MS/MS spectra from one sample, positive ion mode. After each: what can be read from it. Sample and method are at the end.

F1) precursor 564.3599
131.070:11[C6H11O3+] 133.087:100 134.090:10 177.113:55 178.115:10 221.138:19[C10H21O5+] 222.144:7 223.153:6[C10H23O5+] 239.149:6[C10H23O6+] 265.156:7[C19H21O+] 353.217:7 503.294:6 547.327:26[C24H51O13+] 548.339:6
-> Likely dodecaethylene glycol, OCCOCCOCCOCCOCCOCCOCCOCCOCCOCCOCCOCCO (C24H50O13, [M+NH4]+). Likely class: Organooxygen compounds. (p = 0.88). It comes off at 3.9 min.
Chance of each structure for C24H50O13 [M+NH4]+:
dodecaethylene glycol, OCCOCCOCCOCCOCCOCCOCCOCCOCCOCCOCCOCCO: 88%
not listed: 12%

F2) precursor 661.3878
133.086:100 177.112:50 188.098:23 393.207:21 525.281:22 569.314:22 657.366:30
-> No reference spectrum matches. Candidate ion formulas, none certain: C37H58O8P+ (87% of fragment height). It comes off at 4.7 min.

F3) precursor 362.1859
318.123:29[C19H16N3O2+] 319.129:5 332.143:5[C20H18N3O2+] 362.186:100[C22H24N3O2+ precursor]
-> Tentative composition C22H24N3O2+. (p = 0.57). It comes off at 5.4 min.
Chance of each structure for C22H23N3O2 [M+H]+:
CCN(CC)c1ccc2c(C)c(-c3nc4ccccc4n3C)c(=O)oc2c1: 6%
CCN(CC)c1ccc2cc(-c3nc4cc(C)ccc4n3C)c(=O)oc2c1: 5%
not listed: 89%

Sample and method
Source given for the study: Homo sapiens
Instrument: maXis
Health: no asthma
Material: child mattress dust
Project: Mattress Dust
Tags: asthma
